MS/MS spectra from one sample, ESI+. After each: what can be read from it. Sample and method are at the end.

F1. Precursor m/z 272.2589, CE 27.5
272.2588 (999) precursor; 104.0711 (188) C4H10NO2+; 58.0660 (106) C3H8N+; 71.0863 (45) C5H11+; 57.0707 (40) C4H9+; 96.9632 (27); 254.2482 (26) C16H32NO+ loss of H2O; 90.9772 (23); 123.1171 (21) C9H15+; 85.1018 (15) C6H13+; 95.0861 (14) C7H11+; 195.1382 (14); 90.0555 (13) C3H8NO2+; 109.1016 (11) C8H13+; 100.0842 (10); 121.1016 (10) C9H13+; 96.9666 (10); 88.0763 (10) C4H10NO+; 99.0809 (10) C6H11O+; 81.0707 (8) C6H9+; 69.0707 (8) C5H9+; 97.1017 (8) C7H13+
Annotation: [M+H]+ of C16H33NO2; a weak lead is 2-(Dodecyldimethylammonio)acetate, CCCCCCCCCCCC[N+](C)(C)CC(=O)[O-] or something close to it. (p = 0.58). RT 4.2 min.
Possible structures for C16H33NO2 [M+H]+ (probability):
  2-(Dodecyldimethylammonio)acetate, CCCCCCCCCCCC[N+](C)(C)CC(=O)[O-] (0.58)
  other (0.42)

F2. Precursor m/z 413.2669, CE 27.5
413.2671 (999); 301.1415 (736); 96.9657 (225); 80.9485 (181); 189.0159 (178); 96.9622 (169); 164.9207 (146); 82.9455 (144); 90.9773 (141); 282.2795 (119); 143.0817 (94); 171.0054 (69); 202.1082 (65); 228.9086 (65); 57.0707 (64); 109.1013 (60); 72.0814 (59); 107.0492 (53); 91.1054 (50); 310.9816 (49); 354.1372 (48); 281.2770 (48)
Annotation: [M+Na]+ of C24H38O4; a weak lead is Diisooctyl phthalate, CC(C)CCCCCOC(=O)c1ccccc1C(=O)OCCCCCC(C)C or something close to it. RT 4.2 min.

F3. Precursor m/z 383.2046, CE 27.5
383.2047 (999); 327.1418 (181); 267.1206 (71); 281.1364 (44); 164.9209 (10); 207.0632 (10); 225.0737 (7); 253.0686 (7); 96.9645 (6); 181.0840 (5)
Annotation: Ion formula C18H32NaO7+; adduct and structure open. RT 4.2 min.

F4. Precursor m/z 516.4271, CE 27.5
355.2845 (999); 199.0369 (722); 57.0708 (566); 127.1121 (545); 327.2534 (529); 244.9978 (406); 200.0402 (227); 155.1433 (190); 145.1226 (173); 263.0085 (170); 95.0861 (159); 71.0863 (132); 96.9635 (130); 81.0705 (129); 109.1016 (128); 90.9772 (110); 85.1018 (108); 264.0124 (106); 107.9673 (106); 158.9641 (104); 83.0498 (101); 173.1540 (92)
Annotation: Ion formula C29H58NO6+; adduct and structure open. The spectrum may be mixed. RT 4.2 min.

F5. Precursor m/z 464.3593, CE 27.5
135.1171 (999) C10H15+; 133.0862 (463); 239.1493 (461) C10H23O6+; 89.0604 (428); 95.0861 (266) C7H11+; 191.1798 (260) C14H23+; 195.1231 (244) C8H19O5+; 121.1015 (235) C9H13+; 171.1383 (191) C10H19O2+; 151.0967 (185) C6H15O4+; 83.0862 (170) C6H11+; 107.0860 (169) C8H11+; 109.1017 (157) C8H13+; 96.9639 (153); 153.1277 (140) C10H17O+; 164.9208 (130); 292.3002 (126); 149.1326 (112) C11H17+; 57.0706 (108) C4H9+; 107.0707 (97) C4H11O3+; 177.1125 (94); 209.1901 (91) C14H25O+
Annotation: Ion formula probably C24H50NO7+. This spectrum alone may not be enough to confirm it. (p = 0.81). RT 4.2 min.
Possible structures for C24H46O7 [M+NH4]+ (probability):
  Tetraethylene glycol di(2-ethylhexanoate), CCCCC(CC)C(=O)OCCOCCOCCOCCOC(=O)C(CC)CCCC (0.48)
  2-[2-[2-(2-octanoyloxyethoxy)ethoxy]ethoxy]ethyl octanoate, CCCCCCCC(=O)OCCOCCOCCOCCOC(=O)CCCCCCC (0.03)
  other (0.49)

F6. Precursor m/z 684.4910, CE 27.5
135.1171 (999) C10H15+; 89.0604 (552) C4H9O2+; 133.0862 (548) C6H13O3+; 107.0861 (227) C8H11+; 121.1015 (217) C9H13+; 191.1798 (180) C14H23+; 177.1123 (149) C8H17O4+; 83.0862 (123) C6H11+; 95.0862 (102) C7H11+; 149.1173 (102) C7H17O3+; 149.1328 (97) C11H17+; 195.1229 (88) C8H19O5+; 109.1016 (86) C8H13+; 57.0707 (83) C4H9+; 239.1490 (82) C10H23O6+; 107.0707 (68) C4H11O3+; 96.9630 (68); 283.1758 (67) C12H27O7+; 71.0863 (62) C5H11+; 69.0706 (59) C5H9+; 93.0705 (52) C7H9+; 81.0706 (50) C6H9+
Annotation: C34H70NO12+; most likely C34H66O12 as [M+NH4]+. No structure assigned. (p = 0.70). RT 4.2 min.
Possible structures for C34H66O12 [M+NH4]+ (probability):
  CC(C)CC(C)(C#CC(C)(CC(C)C)OCCOCCOCCOCCOCCO)OCCOCCOCCOCCOCCO (0.35)
  other (0.65)

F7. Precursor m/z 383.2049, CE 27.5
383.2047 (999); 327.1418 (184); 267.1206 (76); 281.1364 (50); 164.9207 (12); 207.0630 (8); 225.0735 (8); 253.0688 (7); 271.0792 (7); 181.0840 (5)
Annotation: Ion formula C18H32NaO7+; adduct and structure open. RT 4.3 min.

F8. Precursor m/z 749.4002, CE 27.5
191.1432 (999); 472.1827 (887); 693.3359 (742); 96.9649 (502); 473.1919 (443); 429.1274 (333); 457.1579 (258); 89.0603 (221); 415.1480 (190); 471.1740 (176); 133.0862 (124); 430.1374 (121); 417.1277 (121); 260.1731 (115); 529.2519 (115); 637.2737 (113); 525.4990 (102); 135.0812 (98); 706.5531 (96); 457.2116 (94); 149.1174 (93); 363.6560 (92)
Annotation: By mass alone: 149.1174 C7H17O3+, 135.0812 C9H11O+, 133.0862 C6H13O3+, 89.0603 C4H9O2+. Often a marker: 89.0603 (polyethylene glycol unit); isomers are possible. No formula scored well. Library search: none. RT 4.3 min.

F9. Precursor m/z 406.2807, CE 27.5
185.0812 (999) C9H13O4+; 129.0186 (659) C5H5O4+; 245.1392 (151) C12H21O5+; 259.1546 (101) C13H23O5+; 212.1186 (90); 57.0708 (82) C4H9+; 139.0159 (82); 96.9636 (80); 164.9206 (73); 157.0137 (62) C6H5O5+; 71.0862 (53) C5H11+; 80.9485 (53); 102.0920 (42); 81.0707 (37); 283.2638 (32); 209.9734 (30); 123.1172 (30); 326.1671 (29); 109.1018 (29); 147.0290 (28); 85.1021 (27); 334.3473 (27)
Annotation: [M+NH4]+ of C20H36O7; a weak lead is CCCCCCOC(=O)C(O)(CC(=O)OCCCC)CC(=O)OCCCC or something close to it. (p = 0.52). RT 4.2 min.
Possible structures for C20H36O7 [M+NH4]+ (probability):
  CCCCCCOC(=O)C(O)(CC(=O)OCCCC)CC(=O)OCCCC (0.41)
  CCCCCCOC(=O)CC(O)(CC(=O)OCCCC)C(=O)OCCCC (in silico) (0.07)
  other (0.52)

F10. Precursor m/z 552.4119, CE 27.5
135.1171 (999) C10H15+; 89.0603 (570) C4H9O2+; 133.0862 (542) C6H13O3+; 121.1016 (228) C9H13+; 191.1796 (220) C14H23+; 107.0860 (193) C8H11+; 95.0861 (170) C7H11+; 239.1495 (167) C10H23O6+; 195.1230 (167) C8H19O5+; 83.0862 (166) C6H11+; 177.1125 (144) C8H17O4+; 57.0708 (134) C4H9+; 109.1015 (124) C8H13+; 69.0707 (122) C5H9+; 149.1176 (92) C7H17O3+; 149.1328 (91) C11H17+; 96.9630 (87); 71.0863 (79) C5H11+; 283.1761 (77) C12H27O7+; 327.2017 (74); 153.1278 (72) C10H17O+; 151.0970 (71) C6H15O4+
Annotation: Ion formula probably C28H58NO9+. (p = 0.64). RT 4.2 min.

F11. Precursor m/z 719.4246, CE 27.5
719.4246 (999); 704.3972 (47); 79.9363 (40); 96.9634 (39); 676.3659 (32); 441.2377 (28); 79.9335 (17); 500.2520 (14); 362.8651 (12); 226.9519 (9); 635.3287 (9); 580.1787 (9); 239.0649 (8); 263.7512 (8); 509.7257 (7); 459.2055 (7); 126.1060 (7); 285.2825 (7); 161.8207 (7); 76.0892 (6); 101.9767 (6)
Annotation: Ion formula probably C40H60N2NaO8+. This ion alone may not settle the call. RT 4.1 min.

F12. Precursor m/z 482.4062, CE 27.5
89.0603 (999); 133.0862 (856); 104.1075 (502); 177.1126 (235); 149.1176 (227) C7H17O3+; 283.1761 (180) C12H27O7+; 126.0553 (150); 71.0863 (126) C5H11+; 57.0707 (126) C4H9+; 85.1019 (117) C6H13+; 220.9351 (101); 80.9485 (82); 184.0739 (81); 107.0707 (79) C4H11O3+; 239.1490 (77) C10H23O6+; 83.0498 (74) C5H7O+; 90.9773 (71); 164.9205 (65); 96.9657 (62); 87.0811 (60) C5H11O+; 288.9224 (55); 96.9625 (55)
Annotation: Ion formula probably C25H56NO7+. (p = 0.90). RT 4.2 min.

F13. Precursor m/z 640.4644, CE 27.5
135.1171 (999) C10H15+; 133.0862 (525) C6H13O3+; 89.0603 (494) C4H9O2+; 121.1017 (262) C9H13+; 216.1235 (246) C10H18NO4+; 191.1798 (236) C14H23+; 107.0860 (233) C8H11+; 177.1124 (174) C8H17O4+; 83.0862 (164) C6H11+; 123.1171 (142) C9H15+; 149.1176 (123) C7H17O3+; 96.9653 (119); 283.1753 (112); 149.1328 (103) C11H17+; 300.8966 (95); 95.0862 (95) C7H11+; 239.1497 (89) C10H23O6+; 176.1201 (88); 93.0706 (86) C7H9+; 195.1233 (82) C8H19O5+; 57.0708 (81) C4H9+; 109.1018 (75) C8H13+
Annotation: Ion formula probably C32H66NO11+. This spectrum alone may not be enough to confirm it. (p = 0.79). RT 4.2 min.

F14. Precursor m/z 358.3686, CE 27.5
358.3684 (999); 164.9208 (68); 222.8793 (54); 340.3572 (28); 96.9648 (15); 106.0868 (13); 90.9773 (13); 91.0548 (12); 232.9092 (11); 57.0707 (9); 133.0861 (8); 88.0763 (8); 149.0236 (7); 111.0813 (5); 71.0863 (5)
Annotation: Ion formula C22H48NO2+; adduct and structure open. RT 4.2 min.

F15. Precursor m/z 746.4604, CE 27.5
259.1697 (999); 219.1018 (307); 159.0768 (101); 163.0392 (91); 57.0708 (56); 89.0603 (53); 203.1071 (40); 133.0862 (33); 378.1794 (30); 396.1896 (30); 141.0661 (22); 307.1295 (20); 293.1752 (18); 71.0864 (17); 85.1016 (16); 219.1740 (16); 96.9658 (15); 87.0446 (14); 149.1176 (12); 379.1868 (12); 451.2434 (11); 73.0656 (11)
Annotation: By mass alone: 159.0768 C6H11N2O3+, 89.0603 C4H9O2+. No formula scored well. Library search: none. RT 4.3 min.

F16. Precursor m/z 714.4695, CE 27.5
307.1293 (999) C15H19N2O5+; 159.0767 (434) C6H11N2O3+; 473.1927 (347) C24H29N2O8+; 325.1400 (122) C15H21N2O6+; 363.1913 (114); 455.1817 (104); 96.9638 (93); 141.0661 (72) C6H9N2O2+; 219.1742 (42); 529.2501 (39); 380.1952 (34); 149.0601 (31); 381.1984 (30); 232.1827 (28); 283.2634 (26); 176.1199 (24); 585.3129 (23); 107.0494 (22); 220.1785 (22); 357.1486 (18); 233.1863 (17); 528.2468 (17)
Annotation: Likely Antioxidant 697, CC(C)(C)c1cc(CCC(=O)OCCNC(=O)C(=O)NCCOC(=O)CCc2cc(C(C)(C)C)c(O)c(C(C)(C)C)c2)cc(C(C)(C)C)c1O (C40H60N2O8, [M+NH4]+). (p = 0.84). RT 4.3 min.
Possible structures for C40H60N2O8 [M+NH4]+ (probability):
  Antioxidant 697, CC(C)(C)c1cc(CCC(=O)OCCNC(=O)C(=O)NCCOC(=O)CCc2cc(C(C)(C)C)c(O)c(C(C)(C)C)c2)cc(C(C)(C)C)c1O (0.84)
  other (0.16)

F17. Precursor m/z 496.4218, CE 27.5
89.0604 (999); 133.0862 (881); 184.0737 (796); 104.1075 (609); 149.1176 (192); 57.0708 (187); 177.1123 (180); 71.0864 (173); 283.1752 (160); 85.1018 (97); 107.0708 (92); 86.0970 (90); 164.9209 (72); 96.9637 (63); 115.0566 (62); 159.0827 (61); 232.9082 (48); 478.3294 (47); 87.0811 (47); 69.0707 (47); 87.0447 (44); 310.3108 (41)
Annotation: By mass alone: 149.1176 C7H17O3+, 133.0862 C6H13O3+, 107.0708 C4H11O3+, 104.1075 C5H14NO+, 89.0604 C4H9O2+, 86.0970 C5H12N+, 85.1018 C6H13+. Often a marker: 133.0862 (polyethylene glycol unit), 104.1075 (choline), 89.0604 (polyethylene glycol unit); isomers are possible. No formula scored well. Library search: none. RT 4.3 min.

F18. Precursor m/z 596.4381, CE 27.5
135.1171 (999) C10H15+; 133.0862 (570) C6H13O3+; 89.0603 (556) C4H9O2+; 191.1797 (261) C14H23+; 121.1016 (220) C9H13+; 107.0861 (166) C8H11+; 83.0862 (152) C6H11+; 177.1125 (149) C8H17O4+; 239.1495 (124) C10H23O6+; 195.1231 (112) C8H19O5+; 149.1327 (112) C11H17+; 149.1173 (106) C7H17O3+; 95.0862 (82) C7H11+; 69.0705 (79) C5H9+; 109.1017 (76) C8H13+; 93.0705 (72) C7H9+; 283.1761 (63) C12H27O7+; 107.0709 (58) C4H11O3+; 57.0707 (58) C4H9+; 96.9624 (50); 96.9659 (48); 327.2018 (43) C14H31O8+
Annotation: Ion formula probably C30H62NO10+. (p = 0.52). RT 4.2 min.

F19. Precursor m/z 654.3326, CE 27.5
581.2440 (999) C29H43O8P2+ loss of C4H11N; 525.1818 (381) C25H35O8P2+; 637.3063 (249) C33H51O8P2+ loss of NH3; 393.0870 (83) C15H23O8P2+; 95.0862 (64) C7H11+; 381.3008 (63) C23H41O4+; 339.2902 (52) C21H39O3+; 259.1700 (48) C17H23O2+; 71.0863 (45) C5H11+; 96.9635 (44); 337.0238 (44); 57.0707 (44) C4H9+; 81.0706 (39); 260.1732 (39); 469.1179 (39); 83.0863 (35); 97.1020 (34); 159.0768 (31); 383.3166 (31); 121.1015 (30); 109.1016 (30); 135.1172 (29)
Annotation: Ion formula probably C33H54NO8P2+. (p = 0.58). RT 4.3 min.
Possible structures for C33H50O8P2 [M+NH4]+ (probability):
  CC(C)(C)c1ccc(OP2(=O)OCC3(CO2)COP(=O)(Oc2ccc(C(C)(C)C)cc2C(C)(C)C)OC3)c(C(C)(C)C)c1 (0.28)
  other (0.72)

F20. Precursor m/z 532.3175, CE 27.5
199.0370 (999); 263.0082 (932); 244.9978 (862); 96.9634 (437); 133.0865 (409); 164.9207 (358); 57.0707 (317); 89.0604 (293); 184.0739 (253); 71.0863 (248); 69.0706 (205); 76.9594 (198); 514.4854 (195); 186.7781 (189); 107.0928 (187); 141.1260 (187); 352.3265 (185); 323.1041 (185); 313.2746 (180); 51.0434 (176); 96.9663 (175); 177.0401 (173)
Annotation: By mass alone: 133.0865 C6H13O3+, 89.0604 C4H9O2+, 71.0863 C5H11+, 69.0706 C5H9+. Often a marker: 133.0865 (polyethylene glycol unit), 89.0604 (polyethylene glycol unit); isomers are possible. No formula scored well. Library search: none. RT 4.1 min.

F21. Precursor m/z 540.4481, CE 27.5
89.0603 (999); 133.0862 (753); 71.0863 (286) C5H11+; 57.0707 (249) C4H9+; 149.1175 (215) C7H17O3+; 85.1018 (201) C6H13+; 177.1124 (179); 69.0707 (70) C5H9+; 87.0447 (59) C4H7O2+; 107.0707 (55) C4H11O3+; 87.0810 (55) C5H11O+; 73.0655 (50) C4H9O+; 123.1171 (46) C9H15+; 97.1017 (42) C7H13+; 99.1173 (42) C7H15+; 83.0862 (37); 282.2794 (33); 327.2016 (33); 117.0914 (32); 418.3527 (31); 81.0704 (31); 96.9656 (31)
Annotation: [M+NH4]+ of C28H58O8; a weak lead is CCCCCCCCCCCCCCOCCOCCOCCOCCOCCOCCOCCO or something close to it. Class: Organooxygen compounds. (p = 0.52). RT 4.2 min.
Possible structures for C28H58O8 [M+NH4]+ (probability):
  CCCCCCCCCCCCCCOCCOCCOCCOCCOCCOCCOCCO (0.49)
  other (0.51)

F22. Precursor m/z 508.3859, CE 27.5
135.1171 (999) C10H15+; 89.0603 (496) C4H9O2+; 133.0862 (430) C6H13O3+; 104.1075 (334); 191.1796 (260) C14H23+; 195.1232 (257) C8H19O5+; 95.0862 (189) C7H11+; 239.1493 (176) C10H23O6+; 121.1015 (174) C9H13+; 283.1755 (150) C12H27O7+; 107.0860 (148) C8H11+; 109.1017 (139) C8H13+; 149.1327 (133) C11H17+; 83.0862 (132) C6H11+; 96.9644 (120); 151.0967 (119) C6H15O4+; 177.1123 (104) C8H17O4+; 149.1176 (102) C7H17O3+; 153.1275 (97) C10H17O+; 93.0704 (65) C7H9+; 372.1665 (63); 57.0707 (63) C4H9+
Annotation: Ion formula probably C26H54NO8+. (p = 0.78). RT 4.2 min.

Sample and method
Organism: Homo sapiens
Instrument: Thermo Q Exactive Orbitrap
Study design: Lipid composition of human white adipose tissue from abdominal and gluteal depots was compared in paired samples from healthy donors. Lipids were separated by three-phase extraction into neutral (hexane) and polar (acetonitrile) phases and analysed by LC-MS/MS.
Sample: clinical group: healthy; extract: acetonitrile phase (polar lipids); material: adipose tissue; extraction phase: ACN; sample source: Abdominal WAT
Study: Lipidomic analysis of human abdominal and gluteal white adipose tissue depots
